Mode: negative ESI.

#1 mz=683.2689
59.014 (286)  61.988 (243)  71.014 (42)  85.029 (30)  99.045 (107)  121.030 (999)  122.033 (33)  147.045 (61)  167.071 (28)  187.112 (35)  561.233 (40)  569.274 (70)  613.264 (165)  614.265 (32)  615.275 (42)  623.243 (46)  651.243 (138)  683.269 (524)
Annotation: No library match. No formula scored well. Neutral losses: CH4O to 651.243. Fragments with one fitting formula: 99.045 C5H7O2-, 59.014 C2H3O2-. CE 27.5.

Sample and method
Source given for the study: Melia azedarach
Mass spectrometer: Q Exactive
Project: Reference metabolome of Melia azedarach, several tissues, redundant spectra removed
